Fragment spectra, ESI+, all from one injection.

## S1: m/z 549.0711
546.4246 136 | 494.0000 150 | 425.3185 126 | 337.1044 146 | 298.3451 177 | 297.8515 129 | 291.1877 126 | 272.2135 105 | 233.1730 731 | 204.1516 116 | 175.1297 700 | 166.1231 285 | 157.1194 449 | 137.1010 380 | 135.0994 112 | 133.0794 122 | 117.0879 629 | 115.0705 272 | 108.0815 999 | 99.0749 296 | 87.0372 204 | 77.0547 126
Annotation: By mass alone: 135.0994 C6H15O3+, 108.0815 C7H10N+. No confident formula. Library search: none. Retention time: 6.6 min.

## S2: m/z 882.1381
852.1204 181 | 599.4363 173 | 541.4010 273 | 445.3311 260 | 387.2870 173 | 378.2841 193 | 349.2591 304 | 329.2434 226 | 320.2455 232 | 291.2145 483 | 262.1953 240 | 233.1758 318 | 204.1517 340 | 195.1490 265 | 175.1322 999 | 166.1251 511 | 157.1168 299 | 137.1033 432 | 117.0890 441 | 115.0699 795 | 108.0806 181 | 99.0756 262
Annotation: Losses from the precursor: CH2O to 852.1204. By mass alone: 108.0806 C7H10N+. No confident formula. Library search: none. Retention time: 6.8 min.

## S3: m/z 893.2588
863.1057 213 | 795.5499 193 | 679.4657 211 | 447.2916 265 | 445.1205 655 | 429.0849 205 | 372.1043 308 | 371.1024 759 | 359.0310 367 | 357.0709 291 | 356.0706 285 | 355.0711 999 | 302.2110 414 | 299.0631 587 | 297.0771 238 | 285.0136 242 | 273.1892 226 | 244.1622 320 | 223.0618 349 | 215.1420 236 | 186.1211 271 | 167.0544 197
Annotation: Reads as siloxane background ion. A better scan would help confirm this. Retention time: 6.8 min.

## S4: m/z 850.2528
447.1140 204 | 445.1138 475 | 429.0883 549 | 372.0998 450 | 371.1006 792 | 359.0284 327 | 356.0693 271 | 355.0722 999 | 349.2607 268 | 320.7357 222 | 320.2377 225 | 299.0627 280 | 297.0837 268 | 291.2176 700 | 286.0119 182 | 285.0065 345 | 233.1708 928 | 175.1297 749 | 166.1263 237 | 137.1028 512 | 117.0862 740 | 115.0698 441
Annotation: Reads as siloxane background ion. A better scan would help confirm this. Retention time: 6.8 min.

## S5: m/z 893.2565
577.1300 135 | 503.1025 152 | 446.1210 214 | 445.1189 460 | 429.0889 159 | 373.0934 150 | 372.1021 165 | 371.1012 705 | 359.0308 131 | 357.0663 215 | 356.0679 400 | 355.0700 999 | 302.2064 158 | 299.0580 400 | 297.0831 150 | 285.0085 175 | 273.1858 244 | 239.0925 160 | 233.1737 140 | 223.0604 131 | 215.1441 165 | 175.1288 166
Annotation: Reads as siloxane background ion. A better scan would help confirm this. Retention time: 6.8 min.

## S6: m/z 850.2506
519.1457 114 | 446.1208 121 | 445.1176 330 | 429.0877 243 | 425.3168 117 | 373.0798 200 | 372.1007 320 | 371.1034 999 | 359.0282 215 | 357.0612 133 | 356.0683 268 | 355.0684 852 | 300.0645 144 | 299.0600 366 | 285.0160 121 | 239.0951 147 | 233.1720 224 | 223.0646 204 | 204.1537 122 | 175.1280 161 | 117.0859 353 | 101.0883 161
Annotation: Reads as siloxane background ion. A better scan would help confirm this. Retention time: 6.8 min.

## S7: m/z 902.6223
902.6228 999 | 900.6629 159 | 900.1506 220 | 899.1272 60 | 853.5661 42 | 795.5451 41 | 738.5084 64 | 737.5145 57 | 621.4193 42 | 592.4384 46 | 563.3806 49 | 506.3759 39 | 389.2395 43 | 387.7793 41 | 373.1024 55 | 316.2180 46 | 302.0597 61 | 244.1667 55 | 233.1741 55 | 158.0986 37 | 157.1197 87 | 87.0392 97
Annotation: No confident formula. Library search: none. Retention time: 6.8 min.

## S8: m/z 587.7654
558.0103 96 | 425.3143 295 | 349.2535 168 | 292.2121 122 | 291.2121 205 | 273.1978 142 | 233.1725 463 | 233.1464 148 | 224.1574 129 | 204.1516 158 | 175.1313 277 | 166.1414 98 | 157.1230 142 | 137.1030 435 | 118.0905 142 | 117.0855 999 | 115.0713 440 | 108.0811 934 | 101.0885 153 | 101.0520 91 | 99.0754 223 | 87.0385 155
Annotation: By mass alone: 157.1230 C9H17O2+, 108.0811 C7H10N+. No confident formula. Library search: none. Retention time: 6.9 min.

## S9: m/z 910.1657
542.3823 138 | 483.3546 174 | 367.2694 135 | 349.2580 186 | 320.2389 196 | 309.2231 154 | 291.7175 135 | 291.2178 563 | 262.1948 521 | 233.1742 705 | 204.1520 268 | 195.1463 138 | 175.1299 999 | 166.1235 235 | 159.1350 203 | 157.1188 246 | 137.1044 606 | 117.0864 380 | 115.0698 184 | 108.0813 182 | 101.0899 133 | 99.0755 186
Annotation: By mass alone: 166.1235 C10H16NO+, 108.0813 C7H10N+. No confident formula. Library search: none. Retention time: 7.1 min.

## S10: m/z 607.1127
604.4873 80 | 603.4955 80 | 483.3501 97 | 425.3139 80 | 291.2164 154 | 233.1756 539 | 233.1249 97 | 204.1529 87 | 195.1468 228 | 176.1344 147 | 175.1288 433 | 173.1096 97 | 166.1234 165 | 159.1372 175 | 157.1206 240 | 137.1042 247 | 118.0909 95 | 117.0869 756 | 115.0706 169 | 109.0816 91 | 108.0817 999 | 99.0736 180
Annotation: By mass alone: 166.1234 C10H16NO+, 108.0817 C7H10N+. No confident formula. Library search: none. Retention time: 7.1 min.

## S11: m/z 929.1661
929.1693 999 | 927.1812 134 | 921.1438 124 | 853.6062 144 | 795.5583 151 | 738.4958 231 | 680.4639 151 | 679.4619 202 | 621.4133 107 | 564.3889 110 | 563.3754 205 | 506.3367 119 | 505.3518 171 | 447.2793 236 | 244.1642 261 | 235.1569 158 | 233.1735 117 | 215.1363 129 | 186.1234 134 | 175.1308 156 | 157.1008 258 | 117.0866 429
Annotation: By mass alone: 157.1008 C12H13+. No confident formula. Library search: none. Retention time: 7.1 min.

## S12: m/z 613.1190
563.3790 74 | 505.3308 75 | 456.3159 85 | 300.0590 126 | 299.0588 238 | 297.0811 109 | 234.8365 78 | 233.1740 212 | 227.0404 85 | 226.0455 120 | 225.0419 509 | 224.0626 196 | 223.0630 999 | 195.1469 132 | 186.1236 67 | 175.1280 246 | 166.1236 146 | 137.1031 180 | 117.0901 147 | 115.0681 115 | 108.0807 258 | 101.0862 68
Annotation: Reads as siloxane background ion. Retention time: 7.1 min.

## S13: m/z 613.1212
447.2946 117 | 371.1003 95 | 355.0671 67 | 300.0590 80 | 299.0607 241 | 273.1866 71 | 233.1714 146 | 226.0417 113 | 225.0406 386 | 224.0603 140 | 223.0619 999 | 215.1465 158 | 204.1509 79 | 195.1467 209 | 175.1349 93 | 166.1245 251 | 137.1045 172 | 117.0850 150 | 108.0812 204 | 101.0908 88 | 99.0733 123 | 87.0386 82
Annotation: Reads as siloxane background ion. Retention time: 7.2 min.

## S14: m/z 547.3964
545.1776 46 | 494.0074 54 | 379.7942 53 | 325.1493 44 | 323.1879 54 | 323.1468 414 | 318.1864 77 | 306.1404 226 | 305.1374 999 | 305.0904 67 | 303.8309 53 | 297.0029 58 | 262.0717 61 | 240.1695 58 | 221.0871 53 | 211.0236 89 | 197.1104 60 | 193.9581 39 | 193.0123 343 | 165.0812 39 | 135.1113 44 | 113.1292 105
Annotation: C33H55O6+; most likely C33H54O6 as [M+H]+. No structure assigned. A better scan would help confirm this. Retention time: 7.2 min.
Structure candidates for C33H54O6 [M+H]+, most likely first: Tris(2-ethylhexyl)trimellitate, CCCCC(CC)COC(=O)c1ccc(C(=O)OCC(CC)CCCC)c(C(=O)OCC(CC)CCCC)c1, p=30%; trioctyl benzene-1,2,4-tricarboxylate, CCCCCCCCOC(=O)c1ccc(C(=O)OCCCCCCCC)c(C(=O)OCCCCCCCC)c1, p=11%; tris(2-methylheptyl) benzene-1,2,4-tricarboxylate, CCCCCC(C)COC(=O)c1ccc(C(=O)OCC(C)CCCCC)c(C(=O)OCC(C)CCCCC)c1, p=8%; CCCCCC(C)COC(=O)c1ccc(C(=O)OCCC(C)CCCC)c(C(=O)OCCCCC(C)CC)c1, p=3%; not listed, p=48%
Assigned peaks: m/z 193.0123 C9H5O5+; m/z 211.0236 C9H7O6+; m/z 305.1374 C17H21O5+; m/z 323.1468 C17H23O6+

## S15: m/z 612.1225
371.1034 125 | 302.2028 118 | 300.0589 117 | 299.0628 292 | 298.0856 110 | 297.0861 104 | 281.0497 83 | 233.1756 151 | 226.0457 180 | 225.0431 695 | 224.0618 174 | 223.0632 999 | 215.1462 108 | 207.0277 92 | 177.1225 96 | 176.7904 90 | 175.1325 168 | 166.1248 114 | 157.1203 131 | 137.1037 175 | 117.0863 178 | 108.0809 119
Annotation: Reads as siloxane background ion. Retention time: 7.2 min.

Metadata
Species: Homo sapiens
Instrument: maXis
Material: skin
Clinical group: healthy
Study: DrugMetabolism
Accession: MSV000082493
